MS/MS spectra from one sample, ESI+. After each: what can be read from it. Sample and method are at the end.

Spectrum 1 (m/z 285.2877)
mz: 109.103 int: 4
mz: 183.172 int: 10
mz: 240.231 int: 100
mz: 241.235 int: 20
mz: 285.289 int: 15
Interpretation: Likely N-[3-(Dimethylamino)propyl]dodecanamide, CCCCCCCCCCCC(=O)NCCCN(C)C or a close isomer (C17H36N2O, [M+H]+). Class: Fatty Acyls. Retention time: 6.0 min.
Possible structures for C17H36N2O [M+H]+ (probability): 90% N-[3-(Dimethylamino)propyl]dodecanamide, CCCCCCCCCCCC(=O)NCCCN(C)C; 10% other
Assigned peaks: 109.103: C8H13+ loss of C9H24N2O; 240.231: C15H30NO+ loss of C2H7N; 285.289: precursor

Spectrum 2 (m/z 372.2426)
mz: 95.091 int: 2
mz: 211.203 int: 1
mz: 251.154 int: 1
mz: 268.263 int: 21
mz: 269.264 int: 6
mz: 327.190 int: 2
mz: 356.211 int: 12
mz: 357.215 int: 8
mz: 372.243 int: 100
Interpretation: Composition C25H30N3+; not identified further. A better scan would help confirm this. Retention time: 6.8 min.

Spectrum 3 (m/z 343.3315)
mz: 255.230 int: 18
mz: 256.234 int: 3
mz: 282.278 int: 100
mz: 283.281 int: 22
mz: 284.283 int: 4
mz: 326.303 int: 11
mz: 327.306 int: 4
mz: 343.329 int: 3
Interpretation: Likely formula C20H42N2O2 ([M+H]+, ion C20H43N2O2+). Retention time: 7.3 min.
Possible structures for C20H42N2O2 [M+H]+ (probability): 30% N-[2-(2-hydroxyethylamino)ethyl]hexadecanamide, CCCCCCCCCCCCCCCC(=O)NCCNCCO; 9% CCCCCCCCCCCCCCCC(=O)N(CCN)CCO (in silico); 61% other
Assigned peaks: 255.230: C16H31O2+ loss of C4H12N2; 282.278: C18H36NO+ loss of C2H7NO; 326.303: C20H40NO2+ loss of NH3; 343.329: precursor

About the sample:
Study organism: Homo sapiens
Mass spectrometer: maXis
Sample metadata: health: asthma; material: child mattress dust
Dataset: Mattress Dust
Tags: asthma
